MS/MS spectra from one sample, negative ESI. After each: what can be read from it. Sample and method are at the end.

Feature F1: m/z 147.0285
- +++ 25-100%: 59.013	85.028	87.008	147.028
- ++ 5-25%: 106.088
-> Ion formula probably C5H7O5-. A better scan would help confirm this. The spectrum may be mixed. Retention time: 3.6 min. Energy setting: 35.

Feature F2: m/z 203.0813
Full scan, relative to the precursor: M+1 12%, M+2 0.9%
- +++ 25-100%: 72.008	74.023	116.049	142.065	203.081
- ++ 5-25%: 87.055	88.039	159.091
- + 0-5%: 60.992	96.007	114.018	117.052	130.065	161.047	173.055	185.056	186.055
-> Ion formula probably C11H11N2O2-. This spectrum alone may not be enough to confirm it. Much of the strong signal is not assigned to this ion. Retention time: 5.0 min. Energy setting: 35.

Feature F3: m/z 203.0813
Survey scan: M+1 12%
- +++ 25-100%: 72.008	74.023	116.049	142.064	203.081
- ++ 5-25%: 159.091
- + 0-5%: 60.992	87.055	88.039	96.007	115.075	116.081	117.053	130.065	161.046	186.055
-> Ion formula probably C11H11N2O2-. This spectrum alone may not be enough to confirm it. Much of the strong signal is not assigned to this ion. Retention time: 5.4 min. Energy setting: 35.

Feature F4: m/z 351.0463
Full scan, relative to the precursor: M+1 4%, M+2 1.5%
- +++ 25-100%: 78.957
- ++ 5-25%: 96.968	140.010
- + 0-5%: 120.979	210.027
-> Likely inorganic or metal-containing ion. Retention time: 8.7 min. Energy setting: 35.

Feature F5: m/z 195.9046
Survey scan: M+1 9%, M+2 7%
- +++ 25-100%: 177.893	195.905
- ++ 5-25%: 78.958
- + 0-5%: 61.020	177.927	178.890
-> Likely inorganic or metal-containing ion. Retention time: 14.2 min. Energy setting: 35.

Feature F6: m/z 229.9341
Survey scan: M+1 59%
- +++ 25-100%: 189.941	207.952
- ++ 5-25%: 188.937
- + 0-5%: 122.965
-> Likely inorganic or metal-containing ion. Retention time: 18.5 min. Energy setting: 35.

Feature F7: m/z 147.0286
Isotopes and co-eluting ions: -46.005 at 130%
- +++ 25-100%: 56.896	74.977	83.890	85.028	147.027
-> Likely inorganic or metal-containing ion. Retention time: 23.6 min. Energy setting: 35.

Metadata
Organism or sample type: Mus musculus
Acquired on: Thermo Q Exactive Orbitrap
Study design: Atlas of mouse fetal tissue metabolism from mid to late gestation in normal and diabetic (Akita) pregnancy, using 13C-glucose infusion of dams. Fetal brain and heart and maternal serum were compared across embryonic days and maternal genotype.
Time: embryonic day 12
Treatment: 13C-glucose infusion of dam for 3 hours
Health: normal pregnancy (euglycemic)
Genotype: wild type dam
Material: fetal brain
Data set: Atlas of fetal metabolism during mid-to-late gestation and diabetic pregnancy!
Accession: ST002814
